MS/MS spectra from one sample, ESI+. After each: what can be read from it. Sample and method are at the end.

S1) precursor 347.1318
**LARGE (>25%)** 347.131 [C13H24NaO9+ precursor]
**SMALL (<25%)** 207.065 [C11H11O4+] 245.102 303.108
ID: C13H24NaO9+; most likely C13H24O9 as [M+Na]+. No structure assigned. Another ion of the same compound would help confirm this. Retention 1.9 min.

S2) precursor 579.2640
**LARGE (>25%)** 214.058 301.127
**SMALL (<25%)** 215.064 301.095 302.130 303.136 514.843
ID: C26H36N8NaO6+; most likely C13H18N4O3 as [2M+Na]+. No structure assigned. Another ion of the same compound would help confirm this. Retention 2.0 min.

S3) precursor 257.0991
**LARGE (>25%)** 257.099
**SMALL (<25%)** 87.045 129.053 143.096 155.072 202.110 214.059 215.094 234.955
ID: The ion is C10H18NaO6+. Another ion of the same compound would help confirm this. Retention 2.0 min.

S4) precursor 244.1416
**LARGE (>25%)** 114.092 [C6H12NO+] 244.142 [C12H19N3NaO+ precursor]
**SMALL (<25%)** 84.960 96.859 102.092 [C5H12NO+] 102.971 155.072 158.119 164.072 217.137 227.081
ID: C12H19N3NaO+; most likely C12H19N3O as [M+Na]+. No structure assigned. Another ion of the same compound would help confirm this. Retention 2.0 min.

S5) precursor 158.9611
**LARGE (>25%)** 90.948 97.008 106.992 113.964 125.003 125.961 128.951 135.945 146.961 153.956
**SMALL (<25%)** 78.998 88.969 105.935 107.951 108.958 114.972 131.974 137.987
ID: Reads as inorganic or metal-containing ion. Retention 2.0 min.

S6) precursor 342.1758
**LARGE (>25%)** 87.045 [C4H7O2+] 89.060 [C4H9O2+] 103.039 [C4H7O3+] 103.076 [C5H11O2+] 133.086
**SMALL (<25%)** 117.056 [C5H9O3+] 123.092 149.073 151.088 151.099 163.098 [C7H15O4+] 167.120 175.062 [C7H11O5+] 177.114 [C8H17O4+] 297.159 297.195 307.143 327.206
ID: C13H28NO9+; most likely C13H24O9 as [M+NH4]+. No structure assigned. Retention 2.0 min.

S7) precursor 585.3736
**LARGE (>25%)** 102.092 [C5H12NO+] 202.107 [C9H16NO4+] 585.374 [C30H53N2O9+ precursor]
**SMALL (<25%)** 81.071 84.082 [C5H10N+] 103.095 123.117 [C9H15+] 128.108 145.051 [C6H9O4+] 166.161 184.172 284.185 [C15H26NO4+] 285.192 302.197 [C15H28NO5+] 385.270 [C20H37N2O5+] 386.277 402.220 485.366
ID: Best ion formula, uncertain: C30H53N2O9+. Retention 2.0 min.
Structure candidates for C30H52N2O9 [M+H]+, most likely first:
- CC1(C)CC(OC(=O)CCC(=O)OC2CC(C)(C)N(CCOC(=O)CCC(=O)O)C(C)(C)C2)CC(C)(C)N1CCO (in silico) (0.10)
- other (0.90)

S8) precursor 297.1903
**LARGE (>25%)** 89.060 [C4H9O2+] 103.076 [C5H11O2+] 123.092 133.086 149.071 193.097
**SMALL (<25%)** 104.079 107.070 [C4H11O3+] 147.102 [C7H15O3+] 151.087 175.086 177.112 [C8H17O4+] 192.077 219.076 236.102 237.123 255.133 297.191 [C13H29O7+ precursor]
ID: [M+H]+ of C13H28O7; a weak lead is hexaethylene glycol monomethyl ether, COCCOCCOCCOCCOCCOCCO or something close to it. Retention 2.0 min.
Structure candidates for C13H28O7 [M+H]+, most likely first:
- hexaethylene glycol monomethyl ether, COCCOCCOCCOCCOCCOCCO (0.39)
- other (0.61)

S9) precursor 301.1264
**LARGE (>25%)** 214.058 [C9H9N3NaO2+ loss of C4H9NO] 301.127 [C13H18N4NaO3+ precursor]
**SMALL (<25%)** 123.092 [C7H11N2+] 215.062 232.069 284.100
ID: C13H18N4NaO3+; most likely C13H18N4O3 as [M+Na]+. No structure assigned. Another ion of the same compound would help confirm this. Retention 2.0 min.

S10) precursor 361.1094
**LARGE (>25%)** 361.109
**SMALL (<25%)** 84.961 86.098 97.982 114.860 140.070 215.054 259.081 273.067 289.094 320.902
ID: Precursor loses C6H10O4 to 215.054. By mass alone: 86.098 C5H12N+. Commonly read as 86.098 (leucine or isoleucine immonium), though other structures fit. Retention 2.0 min.

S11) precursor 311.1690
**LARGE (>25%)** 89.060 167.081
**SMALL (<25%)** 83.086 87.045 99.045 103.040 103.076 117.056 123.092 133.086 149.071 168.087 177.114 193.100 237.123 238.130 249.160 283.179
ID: Best ion formula, uncertain: C13H27O8+. Some main peaks are unassigned, so the spectrum may be mixed. Retention 2.0 min.

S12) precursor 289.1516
**LARGE (>25%)** 145.074 [C7H10N2Na+] 289.152 [C14H22N2NaO3+ precursor]
**SMALL (<25%)** 84.961 88.077 90.978 100.077 141.090 146.079 149.073 158.119 [C8H16NO2+] 166.099 167.812 189.063 [C8H10N2NaO2+] 190.069 192.912 203.083 237.911 267.886
ID: Best ion formula, uncertain: C14H22N2NaO3+. Retention 2.0 min.

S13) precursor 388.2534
**LARGE (>25%)** 89.060 [C4H9O2+] 133.086 371.227 [C16H35O9+ loss of NH3]
**SMALL (<25%)** 87.045 [C4H7O2+] 90.063 107.072 111.044 [C6H7O2+] 116.108 131.072 134.089 151.088 155.070 173.081 [C8H13O4+] 177.112 [C8H17O4+] 217.107 283.174 327.202 372.230
ID: [M+NH4]+ of C16H34O9; best candidate, uncertain: Octaethylene glycol, OCCOCCOCCOCCOCCOCCOCCOCCO. Class: Organooxygen compounds. Retention 2.0 min.
Structure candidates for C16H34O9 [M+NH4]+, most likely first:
- Octaethylene glycol, OCCOCCOCCOCCOCCOCCOCCOCCO (0.54)
- other (0.46)

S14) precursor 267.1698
**LARGE (>25%)** 83.086 [C6H11+] 149.071 [C8H9N2O+] 167.081 [C8H11N2O2+]
**SMALL (<25%)** 84.089 101.096 106.065 121.076 123.092 124.076 150.075 168.085 169.098 193.097 249.159
ID: Best ion formula, uncertain: C14H23N2O3+. Retention 2.1 min.

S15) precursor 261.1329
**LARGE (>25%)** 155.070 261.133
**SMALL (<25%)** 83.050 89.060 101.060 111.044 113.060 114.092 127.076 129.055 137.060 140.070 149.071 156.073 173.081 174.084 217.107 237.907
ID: Reads as magnesium adduct ion (MgC12H19N3O2+). Retention 2.1 min.

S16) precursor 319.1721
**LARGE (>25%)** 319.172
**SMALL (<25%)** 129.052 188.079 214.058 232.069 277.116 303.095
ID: The ion is C13H28NaO7+. Another ion of the same compound would help confirm this. Retention 2.1 min.

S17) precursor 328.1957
**LARGE (>25%)** 89.060 [C4H9O2+] 103.039 [C4H7O3+] 103.076 [C5H11O2+] 117.055 [C5H9O3+] 133.086 228.123 [C11H18NO4+] 311.170 [C13H27O8+ loss of NH3]
**SMALL (<25%)** 87.045 [C4H7O2+] 123.043 [C7H7O2+] 123.093 137.108 147.102 [C7H15O3+] 149.073 151.088 161.083 177.114 [C8H17O4+] 197.080 [C10H13O4+] 283.175 [C12H27O7+ loss of CH3NO]
ID: Best ion formula, uncertain: C13H30NO8+. Retention 2.1 min.

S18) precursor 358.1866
**LARGE (>25%)** 123.092 [C7H11N2+] 149.071 [C8H9N2O+] 166.097 [C8H12N3O+] 167.118 [C9H15N2O+]
**SMALL (<25%)** 89.061 103.077 106.067 122.084 149.107 [C9H13N2+] 150.076 168.121 175.086 [C10H11N2O+] 192.077 [C9H10N3O2+] 193.097 [C10H13N2O2+] 271.157 314.161 [C16H20N5O2+ loss of C2H4O] 315.182 [C17H23N4O2+ loss of HNCO] 358.187 [C18H24N5O3+ precursor]
ID: C18H24N5O3+; most likely C18H23N5O3 as [M+H]+. No structure assigned. Retention 2.1 min.

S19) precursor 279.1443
**LARGE (>25%)** 155.070 173.081 [C8H13O4+] 217.107 [C10H17O5+ loss of C2H6O2] 261.133 [C12H21O6+ loss of H2O]
**SMALL (<25%)** 83.050 [C5H7O+] 88.041 88.076 89.061 [C4H9O2+] 90.092 101.060 [C5H9O2+] 111.044 [C6H7O2+] 125.107 129.056 [C6H9O3+] 149.023 [C8H5O3+] 156.073 174.084 219.080 262.138
ID: [M+H]+ of C12H22O7; a weak lead is O=C(CCCCC(=O)OCCOCCO)OCCO or something close to it. Class: Fatty Acyls. Retention 2.1 min.
Structure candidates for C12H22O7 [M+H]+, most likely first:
- O=C(CCCCC(=O)OCCOCCO)OCCO (0.27)
- 6-[2-[2-(2-hydroxyethoxy)ethoxy]ethoxy]-6-oxohexanoic acid, O=C(O)CCCCC(=O)OCCOCCOCCO (0.03)
- other (0.70)

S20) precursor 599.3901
**LARGE (>25%)** 84.081 [C5H10N+] 123.117 [C9H15+] 184.170 [C11H22NO+] 216.123 [C10H18NO4+] 298.201 [C16H28NO4+] 599.391 [C31H55N2O9+ precursor]
**SMALL (<25%)** 159.065 [C7H11O4+] 166.160 [C11H20N+] 185.175 202.110 217.128 260.116 285.186 [C19H25O2+] 299.208 302.198 [C15H28NO5+] 336.148 385.276 499.308 [C30H43O6+]
ID: Best ion formula, uncertain: C31H55N2O9+. Retention 2.2 min.

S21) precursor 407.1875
**LARGE (>25%)** 407.187 [C18H31O10+ precursor]
**SMALL (<25%)** 140.070 155.072 199.015 213.126 [C15H17O+] 319.120 [C17H19O6+ loss of CH12O4] 320.123 381.787 389.185 [C18H29O9+ loss of H2O]
ID: C18H31O10+; most likely C18H30O10 as [M+H]+. No structure assigned. This scan alone may not settle the call. Retention 2.2 min.

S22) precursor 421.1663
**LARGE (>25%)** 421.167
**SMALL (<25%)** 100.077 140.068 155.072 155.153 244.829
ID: Ranked ion formulas (unconfirmed): C26H21N4O2+ (score 0.08, explains 86%). By mass alone: 155.153 C9H19N2+. Retention 2.2 min.

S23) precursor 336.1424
**LARGE (>25%)** 336.143 [C16H19N5NaO2+ precursor]
**SMALL (<25%)** 145.074 188.079 [C8H11N3NaO+] 214.058 [C9H9N3NaO2+] 215.062 293.140 [C15H18N4NaO+ loss of HNCO] 319.116 [C16H16N4NaO2+ loss of NH3] 320.124
ID: C16H19N5NaO2+; most likely C16H19N5O2 as [M+Na]+. No structure assigned. Retention 2.2 min.

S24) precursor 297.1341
**LARGE (>25%)** 149.071 [C8H9N2O+] 192.077 [C9H10N3O2+]
**SMALL (<25%)** 89.060 103.076 [C5H11O2+] 106.066 107.072 121.078 123.092 [C7H11N2+] 133.088 150.075 155.072 173.083 [C9H9N4+] 193.100 219.076 235.073 236.103 255.134 261.137
ID: Best ion formula, uncertain: C16H17N4O2+. Another ion of the same compound would help confirm this. Retention 2.2 min.

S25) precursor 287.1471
**LARGE (>25%)** 214.058 [C9H9N3NaO2+ loss of C4H11N] 287.147 [C13H20N4NaO2+ precursor]
**SMALL (<25%)** 215.062 232.069 237.909 270.122 272.139
ID: Best ion formula, uncertain: C13H20N4NaO2+. Another ion of the same compound would help confirm this. Retention 2.2 min.

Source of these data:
Organism: Homo sapiens
Instrument: Q Exactive
Study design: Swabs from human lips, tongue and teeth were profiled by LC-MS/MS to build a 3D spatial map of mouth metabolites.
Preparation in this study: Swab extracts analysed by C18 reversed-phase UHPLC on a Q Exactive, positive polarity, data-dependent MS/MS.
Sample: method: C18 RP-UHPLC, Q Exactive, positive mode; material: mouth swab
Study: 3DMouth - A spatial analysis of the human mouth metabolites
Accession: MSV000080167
